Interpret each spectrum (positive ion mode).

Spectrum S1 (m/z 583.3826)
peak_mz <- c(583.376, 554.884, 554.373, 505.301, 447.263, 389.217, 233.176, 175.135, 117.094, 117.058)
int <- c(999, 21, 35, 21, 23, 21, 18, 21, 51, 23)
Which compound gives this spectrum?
Unknown. Retention 7.9 min.

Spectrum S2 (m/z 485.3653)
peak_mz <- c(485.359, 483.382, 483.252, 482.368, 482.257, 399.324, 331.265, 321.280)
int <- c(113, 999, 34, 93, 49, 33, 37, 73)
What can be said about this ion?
Ion formula probably C29H50NaO4+. This ion alone may not settle the call. Much of the strong signal is not assigned to this ion. Retention 8.2 min.

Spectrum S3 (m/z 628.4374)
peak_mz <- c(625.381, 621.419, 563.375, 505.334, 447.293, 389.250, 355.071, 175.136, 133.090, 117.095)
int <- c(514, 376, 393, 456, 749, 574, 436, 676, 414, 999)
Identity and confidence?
Reads as siloxane background ion. A better scan would help confirm this. Confidence 0.85. Retention 9.0 min.

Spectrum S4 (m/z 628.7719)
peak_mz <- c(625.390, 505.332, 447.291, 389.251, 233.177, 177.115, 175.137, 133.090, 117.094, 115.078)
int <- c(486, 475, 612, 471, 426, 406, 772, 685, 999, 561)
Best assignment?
Reads as siloxane background ion. A better scan would help confirm this. Confidence 0.93. Retention 9.0 min.

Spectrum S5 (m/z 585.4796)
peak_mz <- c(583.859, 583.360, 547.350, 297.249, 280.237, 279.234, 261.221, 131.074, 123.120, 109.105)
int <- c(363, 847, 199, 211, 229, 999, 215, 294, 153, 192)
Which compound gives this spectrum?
Ion formula probably C34H65O7+. A better scan would help confirm this. Much of the strong signal is not assigned to this ion. Retention 7.5 min.

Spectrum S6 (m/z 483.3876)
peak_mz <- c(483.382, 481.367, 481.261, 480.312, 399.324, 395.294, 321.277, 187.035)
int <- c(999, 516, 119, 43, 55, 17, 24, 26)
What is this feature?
Ion formula probably C30H52NaO3+. A better scan would help confirm this. Retention 8.2 min.

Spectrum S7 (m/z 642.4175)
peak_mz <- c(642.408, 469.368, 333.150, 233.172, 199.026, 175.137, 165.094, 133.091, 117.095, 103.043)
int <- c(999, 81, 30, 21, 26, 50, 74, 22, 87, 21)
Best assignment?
Unknown. Retention 7.6 min.

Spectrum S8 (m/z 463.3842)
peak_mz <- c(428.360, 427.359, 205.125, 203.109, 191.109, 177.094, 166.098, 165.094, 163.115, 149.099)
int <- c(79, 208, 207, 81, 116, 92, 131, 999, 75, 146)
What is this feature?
Ion formula probably C29H51O4+. This ion alone may not settle the call. Much of the strong signal is not assigned to this ion. Retention 8.4 min.

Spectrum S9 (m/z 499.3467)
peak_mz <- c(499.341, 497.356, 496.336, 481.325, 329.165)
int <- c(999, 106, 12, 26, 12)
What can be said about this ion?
Ion formula probably C29H48NaO5+. A better scan would help confirm this. Retention 8.2 min.

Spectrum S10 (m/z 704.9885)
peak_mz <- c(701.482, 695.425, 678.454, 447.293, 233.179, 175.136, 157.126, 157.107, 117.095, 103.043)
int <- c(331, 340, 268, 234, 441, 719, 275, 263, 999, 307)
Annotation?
Formula candidates: C19H22BrF3KN4O14+ 1.00. The first would be C19H22BrF3N4O14 as [M+K]+. Retention 8.2 min.

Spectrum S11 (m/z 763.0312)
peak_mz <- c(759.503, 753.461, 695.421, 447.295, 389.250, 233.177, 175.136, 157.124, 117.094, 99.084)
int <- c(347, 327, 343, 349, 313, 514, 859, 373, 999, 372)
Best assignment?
Unassigned. Retention 8.6 min.

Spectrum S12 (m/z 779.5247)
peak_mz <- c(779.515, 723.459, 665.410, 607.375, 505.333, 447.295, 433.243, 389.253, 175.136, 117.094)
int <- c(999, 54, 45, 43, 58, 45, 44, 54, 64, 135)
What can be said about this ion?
Losses from the precursor: C4H8 to 723.459. Retention 9.0 min.

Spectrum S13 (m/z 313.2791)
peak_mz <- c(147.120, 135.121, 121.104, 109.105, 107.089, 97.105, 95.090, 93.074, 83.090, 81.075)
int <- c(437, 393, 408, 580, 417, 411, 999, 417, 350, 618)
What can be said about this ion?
No confident match or formula. Retention 7.8 min.

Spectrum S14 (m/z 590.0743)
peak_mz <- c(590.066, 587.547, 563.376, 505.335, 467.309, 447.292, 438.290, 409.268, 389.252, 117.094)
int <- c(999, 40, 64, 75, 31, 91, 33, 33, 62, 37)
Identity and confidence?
Reads as inorganic or metal-containing ion. A better scan would help confirm this. Confidence 0.72. Retention 10.1 min.

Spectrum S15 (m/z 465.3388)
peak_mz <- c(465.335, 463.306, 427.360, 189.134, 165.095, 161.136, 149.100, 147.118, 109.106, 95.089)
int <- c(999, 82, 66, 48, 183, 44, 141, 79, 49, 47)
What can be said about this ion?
Ion formula probably C29H46NaO3+. This ion alone may not settle the call. Retention 7.4 min.

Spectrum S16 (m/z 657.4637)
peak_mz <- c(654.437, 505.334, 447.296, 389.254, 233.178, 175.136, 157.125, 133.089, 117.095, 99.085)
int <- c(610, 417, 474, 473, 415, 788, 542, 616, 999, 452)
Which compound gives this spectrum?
Ion formula probably C34H66NaO10+. This spectrum alone may not be enough to confirm it. Much of the strong signal is not assigned to this ion. Retention 9.6 min.

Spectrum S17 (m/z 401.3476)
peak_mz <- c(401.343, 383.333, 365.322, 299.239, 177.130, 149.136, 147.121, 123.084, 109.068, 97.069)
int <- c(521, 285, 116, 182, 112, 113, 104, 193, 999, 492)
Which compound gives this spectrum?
Peaks explained: 383.333 C27H43O+, 365.322 C27H41+, 299.239 C21H31O+. Likely formula C27H44O2 ([M+H]+, ion C27H45O2+). Much of the strong signal is not assigned to this ion. Retention 8.2 min.

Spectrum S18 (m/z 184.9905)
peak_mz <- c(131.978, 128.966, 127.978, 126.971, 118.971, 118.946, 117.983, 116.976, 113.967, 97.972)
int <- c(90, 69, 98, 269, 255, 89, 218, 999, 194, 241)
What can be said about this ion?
Reads as inorganic or metal-containing ion. Confidence 0.80. Retention 12.4 min.

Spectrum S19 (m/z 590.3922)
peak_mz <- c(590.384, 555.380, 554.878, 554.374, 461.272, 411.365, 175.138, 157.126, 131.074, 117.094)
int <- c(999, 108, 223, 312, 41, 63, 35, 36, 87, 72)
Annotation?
Losses from the precursor: 2 H2O to 554.374. Retention 8.1 min.

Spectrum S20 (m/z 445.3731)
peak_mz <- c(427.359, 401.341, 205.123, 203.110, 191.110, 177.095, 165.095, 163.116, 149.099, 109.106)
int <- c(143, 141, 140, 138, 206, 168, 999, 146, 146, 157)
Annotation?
Ion formula probably C29H49O3+. A better scan would help confirm this. Much of the strong signal is not assigned to this ion. Retention 8.3 min.

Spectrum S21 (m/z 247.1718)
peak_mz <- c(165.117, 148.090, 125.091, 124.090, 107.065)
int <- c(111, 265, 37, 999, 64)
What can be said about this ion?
Ion formula probably C16H23O2+. Confidence 0.54. Retention 12.2 min.

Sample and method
Sample origin: Mus musculus
Instrument: impact
Study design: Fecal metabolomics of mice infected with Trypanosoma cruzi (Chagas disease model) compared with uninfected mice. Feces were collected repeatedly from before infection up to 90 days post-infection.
Sample: time: day 10 post-infection; treatment: uninfected control; extract: 50% methanol; material: feces; method: LC-MS C18 positive ESI, maXis Impact; health: healthy; infection phase: post; latitude and longitude as deposited: 32.84 N, 117.26 W
Repository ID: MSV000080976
